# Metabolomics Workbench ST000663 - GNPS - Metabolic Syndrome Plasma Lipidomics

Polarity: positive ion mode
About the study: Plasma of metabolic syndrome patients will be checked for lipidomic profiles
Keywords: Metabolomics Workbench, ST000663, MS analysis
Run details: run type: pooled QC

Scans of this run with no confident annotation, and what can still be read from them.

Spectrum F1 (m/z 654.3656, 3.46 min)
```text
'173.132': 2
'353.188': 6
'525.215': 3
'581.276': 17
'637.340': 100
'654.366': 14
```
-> Precursor loses NH3 to 637.340. Tentative formulas, best first: C34H56NO9S+, score 0.17; C37H52NO9+, score 0.13. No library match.

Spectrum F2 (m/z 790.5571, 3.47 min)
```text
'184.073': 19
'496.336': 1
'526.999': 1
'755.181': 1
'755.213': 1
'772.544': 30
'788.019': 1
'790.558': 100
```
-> Best ion formula, uncertain: C42H81NO10P+.
Peak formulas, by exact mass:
790.558 C42H81NO10P+ precursor
772.544 C42H79NO9P+ (loss of H2O)
184.073 C5H15NO4P+

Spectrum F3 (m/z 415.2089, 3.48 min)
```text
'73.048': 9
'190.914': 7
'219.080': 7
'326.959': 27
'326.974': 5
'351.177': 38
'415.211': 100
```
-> Best ion formula, uncertain: C22H32NaO6+.

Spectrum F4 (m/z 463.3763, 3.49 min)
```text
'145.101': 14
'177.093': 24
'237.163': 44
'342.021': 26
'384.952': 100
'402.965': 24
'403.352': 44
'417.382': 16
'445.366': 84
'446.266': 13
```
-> Precursor loses H2O to 445.366. Fragments with one fitting formula: 145.101 C11H13+. No formula scored well. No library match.

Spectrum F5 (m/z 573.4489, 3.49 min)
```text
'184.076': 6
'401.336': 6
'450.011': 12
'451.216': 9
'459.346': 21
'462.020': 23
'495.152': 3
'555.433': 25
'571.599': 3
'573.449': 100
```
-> Best ion formula, uncertain: C36H61O5+. A better scan would help confirm this.

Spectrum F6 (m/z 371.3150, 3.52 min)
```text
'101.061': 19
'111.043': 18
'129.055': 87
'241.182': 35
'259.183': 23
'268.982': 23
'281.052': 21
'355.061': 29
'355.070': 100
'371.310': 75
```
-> Fragments with one fitting formula: 101.061 C5H9O2+. No formula scored well. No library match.

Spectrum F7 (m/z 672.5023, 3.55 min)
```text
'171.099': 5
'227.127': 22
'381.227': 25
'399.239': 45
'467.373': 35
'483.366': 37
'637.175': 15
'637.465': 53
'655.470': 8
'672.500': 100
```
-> Best ion formula, uncertain: C37H70NO9+.
Peak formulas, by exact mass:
672.500 C37H70NO9+ precursor
637.465 C37H65O8+ (loss of H2O + NH3)
483.366 C28H51O6+
467.373 C28H51O5+
399.239 C21H35O7+
227.127 C12H19O4+

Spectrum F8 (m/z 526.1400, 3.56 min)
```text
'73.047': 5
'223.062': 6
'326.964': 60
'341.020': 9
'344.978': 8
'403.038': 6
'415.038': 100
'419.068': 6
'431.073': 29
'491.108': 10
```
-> Likely siloxane background ion.

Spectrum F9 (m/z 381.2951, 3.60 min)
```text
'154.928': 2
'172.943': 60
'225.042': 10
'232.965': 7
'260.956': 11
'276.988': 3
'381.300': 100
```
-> Best ion formula, uncertain: C21H42NaO4+. Another ion of the same compound would help confirm this.

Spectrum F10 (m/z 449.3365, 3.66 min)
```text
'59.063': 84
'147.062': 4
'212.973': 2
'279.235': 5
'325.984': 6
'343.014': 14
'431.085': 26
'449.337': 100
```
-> Ion formula C26H45N2O4+; adduct and structure open. Another ion of the same compound would help confirm this. Some main peaks are unassigned, so the spectrum may be mixed.

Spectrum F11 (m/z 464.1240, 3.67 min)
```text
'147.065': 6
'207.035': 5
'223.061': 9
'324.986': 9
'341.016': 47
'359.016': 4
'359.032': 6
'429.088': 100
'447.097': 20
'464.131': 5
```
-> Likely siloxane background ion.

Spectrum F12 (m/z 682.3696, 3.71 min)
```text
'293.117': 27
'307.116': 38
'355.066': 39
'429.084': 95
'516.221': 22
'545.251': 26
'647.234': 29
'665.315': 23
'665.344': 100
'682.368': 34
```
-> Precursor loses NH3 to 665.344. No formula scored well. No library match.

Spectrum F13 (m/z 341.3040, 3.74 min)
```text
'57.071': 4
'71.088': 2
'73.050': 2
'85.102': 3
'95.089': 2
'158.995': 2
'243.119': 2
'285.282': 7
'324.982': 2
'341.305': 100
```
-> Ion formula C21H41O3+; adduct and structure open.

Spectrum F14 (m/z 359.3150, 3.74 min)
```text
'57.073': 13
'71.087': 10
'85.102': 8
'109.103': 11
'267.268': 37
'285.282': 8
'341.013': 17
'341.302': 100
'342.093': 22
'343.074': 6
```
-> Ion formula C21H43O4+; adduct and structure open. A better scan would help confirm this.

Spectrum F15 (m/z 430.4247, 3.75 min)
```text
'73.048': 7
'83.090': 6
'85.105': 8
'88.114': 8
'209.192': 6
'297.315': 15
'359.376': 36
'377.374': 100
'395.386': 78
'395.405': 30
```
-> Best ion formula, uncertain: C26H56NO3+.

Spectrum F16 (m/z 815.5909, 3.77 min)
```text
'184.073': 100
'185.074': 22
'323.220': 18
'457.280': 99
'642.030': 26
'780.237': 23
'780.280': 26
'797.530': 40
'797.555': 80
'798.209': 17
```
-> Ion C44H84N2O9P+, likely [M+NH4]+ of C44H80NO9P; structure open.

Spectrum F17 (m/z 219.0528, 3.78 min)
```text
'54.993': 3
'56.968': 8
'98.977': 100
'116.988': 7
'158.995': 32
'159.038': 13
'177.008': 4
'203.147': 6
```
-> Likely metal adduct ion.

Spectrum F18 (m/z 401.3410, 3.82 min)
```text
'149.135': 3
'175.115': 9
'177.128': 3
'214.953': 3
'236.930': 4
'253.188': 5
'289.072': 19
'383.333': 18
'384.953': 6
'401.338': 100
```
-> Best ion formula, uncertain: C27H45O2+.

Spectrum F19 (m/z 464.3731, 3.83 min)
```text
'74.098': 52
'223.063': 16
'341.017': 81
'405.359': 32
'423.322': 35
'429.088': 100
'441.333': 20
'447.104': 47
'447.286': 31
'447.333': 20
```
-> Likely siloxane background ion.

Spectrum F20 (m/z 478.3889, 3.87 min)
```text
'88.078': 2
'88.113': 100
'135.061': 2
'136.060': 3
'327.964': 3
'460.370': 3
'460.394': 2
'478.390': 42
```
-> Best ion formula, uncertain: C29H52NO4+. Likely class: Steroids and steroid derivatives.
Peak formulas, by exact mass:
478.390 C29H52NO4+ precursor
88.113 C5H14N+

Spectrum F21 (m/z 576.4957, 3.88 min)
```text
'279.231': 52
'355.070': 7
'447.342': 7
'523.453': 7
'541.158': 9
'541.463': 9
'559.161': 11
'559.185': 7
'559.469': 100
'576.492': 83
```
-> Precursor loses NH3 to 559.469. Tentative formulas, best first: C36H66NO4+, score 0.85. The first would be C36H62O4 as [M+NH4]+. Assuming C36H66NO4+: peaks explained: 559.469 C36H63O4+, 541.463 C36H61O3+, 523.453 C36H59O2+, 279.231 C18H31O2+. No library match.

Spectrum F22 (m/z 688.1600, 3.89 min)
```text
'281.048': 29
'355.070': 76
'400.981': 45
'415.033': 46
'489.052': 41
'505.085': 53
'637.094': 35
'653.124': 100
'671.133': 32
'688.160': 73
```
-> Precursor loses NH3 to 671.133, H2O + NH3 to 653.124. No formula scored well. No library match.

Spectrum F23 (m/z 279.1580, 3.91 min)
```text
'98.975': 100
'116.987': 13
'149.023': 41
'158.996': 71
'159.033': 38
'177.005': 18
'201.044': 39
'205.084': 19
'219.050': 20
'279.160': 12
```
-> Likely calcium adduct ion: CaC10H27N2O4+.

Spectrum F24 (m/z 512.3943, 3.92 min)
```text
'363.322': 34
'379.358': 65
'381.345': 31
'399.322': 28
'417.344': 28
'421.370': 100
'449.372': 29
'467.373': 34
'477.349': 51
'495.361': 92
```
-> Precursor loses CH3NO to 467.373. No formula scored well. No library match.

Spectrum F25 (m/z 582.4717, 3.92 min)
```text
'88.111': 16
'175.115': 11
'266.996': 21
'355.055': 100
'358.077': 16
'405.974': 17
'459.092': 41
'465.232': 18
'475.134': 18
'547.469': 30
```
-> Best ion formula, uncertain: C34H64NO6+. A better scan would help confirm this.

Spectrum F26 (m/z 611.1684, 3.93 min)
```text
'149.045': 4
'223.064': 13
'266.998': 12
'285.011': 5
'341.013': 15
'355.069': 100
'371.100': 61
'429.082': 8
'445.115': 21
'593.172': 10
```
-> Likely siloxane background ion.

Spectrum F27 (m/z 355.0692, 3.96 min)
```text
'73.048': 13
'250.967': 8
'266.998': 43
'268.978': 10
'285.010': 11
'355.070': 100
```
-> Likely siloxane background ion.

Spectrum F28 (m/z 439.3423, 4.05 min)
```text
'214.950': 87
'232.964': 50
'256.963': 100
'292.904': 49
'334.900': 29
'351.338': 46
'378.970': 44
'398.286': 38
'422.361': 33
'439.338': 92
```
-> No formula scored well. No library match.

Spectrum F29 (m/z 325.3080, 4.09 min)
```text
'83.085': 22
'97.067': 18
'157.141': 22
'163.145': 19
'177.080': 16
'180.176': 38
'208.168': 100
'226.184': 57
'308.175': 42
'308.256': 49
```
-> Fragments with one fitting formula: 83.085 C6H11+. No formula scored well. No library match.

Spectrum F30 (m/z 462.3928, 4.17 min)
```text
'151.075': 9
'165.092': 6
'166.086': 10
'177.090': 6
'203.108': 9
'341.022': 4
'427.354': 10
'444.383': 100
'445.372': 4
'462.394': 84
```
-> Best ion formula, uncertain: C29H52NO3+.
Peak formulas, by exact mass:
462.394 C29H52NO3+ precursor
444.383 C29H50NO2+ (loss of H2O)
203.108 C13H15O2+
166.086 C9H12NO2+
151.075 C9H11O2+

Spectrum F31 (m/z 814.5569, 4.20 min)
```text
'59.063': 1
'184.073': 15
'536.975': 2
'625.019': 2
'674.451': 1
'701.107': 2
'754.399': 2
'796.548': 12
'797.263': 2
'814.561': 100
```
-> Probably PC 36:4;O2, C44H80NO10P, as [M+H]+.
Peak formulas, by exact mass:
814.561 C44H81NO10P+ precursor
796.548 C44H79NO9P+ (loss of H2O)
674.451 C36H67O9P+•
184.073 C5H15NO4P+

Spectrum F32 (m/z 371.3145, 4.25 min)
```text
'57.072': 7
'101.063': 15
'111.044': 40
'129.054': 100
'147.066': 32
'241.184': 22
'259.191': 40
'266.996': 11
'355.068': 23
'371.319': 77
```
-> No formula scored well. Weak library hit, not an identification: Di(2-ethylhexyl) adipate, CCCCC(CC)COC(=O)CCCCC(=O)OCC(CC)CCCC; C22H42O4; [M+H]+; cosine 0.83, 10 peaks.

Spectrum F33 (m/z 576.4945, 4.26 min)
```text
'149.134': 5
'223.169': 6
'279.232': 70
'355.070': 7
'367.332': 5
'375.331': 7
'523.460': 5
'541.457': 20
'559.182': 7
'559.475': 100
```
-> Precursor loses H2O + NH3 to 541.457. Tentative formulas, best first: C36H66NO4+, score 0.30. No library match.

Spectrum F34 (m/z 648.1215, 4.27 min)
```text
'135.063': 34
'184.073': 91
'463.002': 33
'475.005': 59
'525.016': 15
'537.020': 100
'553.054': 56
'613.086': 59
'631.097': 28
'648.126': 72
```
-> Precursor loses NH3 to 631.097, H2O + NH3 to 613.086. No formula scored well. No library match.
